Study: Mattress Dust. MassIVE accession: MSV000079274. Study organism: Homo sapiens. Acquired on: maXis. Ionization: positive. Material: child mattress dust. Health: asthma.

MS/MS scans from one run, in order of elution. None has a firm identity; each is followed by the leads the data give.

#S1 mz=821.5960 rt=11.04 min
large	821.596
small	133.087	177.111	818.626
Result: Tentative composition C42H86NaO13+. Estimated probability 0.64.
Ranked candidates for C42H86O13 [M+Na]+: 47% CCCCCCCCCCCCCCCCCCOCCOCCOCCOCCOCCOCCOCCOCCOCCOCCOCCOCCO; 3% CCCCCCCCCCCCOCC(C)OCC(C)OCC(C)OCC(C)OCC(C)OCC(C)OCCOCCOCCOCCOCCOCCO; 50% something else

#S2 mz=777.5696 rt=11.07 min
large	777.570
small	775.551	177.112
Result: Ion formula C40H82NaO12+; adduct and structure open. Another ion of the same compound would help confirm this.

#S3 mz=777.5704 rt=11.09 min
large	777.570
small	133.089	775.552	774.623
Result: Ion formula C40H82NaO12+; adduct and structure open. Another ion of the same compound would help confirm this.

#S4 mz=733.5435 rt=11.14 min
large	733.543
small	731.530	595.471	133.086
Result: Tentative composition C38H78NaO11+. A better scan would help confirm this.

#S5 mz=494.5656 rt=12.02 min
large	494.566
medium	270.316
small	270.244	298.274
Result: Ion formula C34H72N+; adduct and structure open.

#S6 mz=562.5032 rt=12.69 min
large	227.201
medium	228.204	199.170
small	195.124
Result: Likely 2-[2-[2-(2-dodecoxyethoxy)ethoxy]ethoxy]ethyl dodecanoate, CCCCCCCCCCCCOCCOCCOCCOCCOC(=O)CCCCCCCCCCC or a close isomer (C32H64O6, [M+NH4]+). Estimated probability 0.79.
Ranked candidates for C32H64O6 [M+NH4]+: 79% 2-[2-[2-(2-dodecoxyethoxy)ethoxy]ethoxy]ethyl dodecanoate, CCCCCCCCCCCCOCCOCCOCCOCCOC(=O)CCCCCCCCCCC; 21% something else
Peak assignments: m/z 199.170 C12H23O2+; m/z 227.201 C14H27O2+
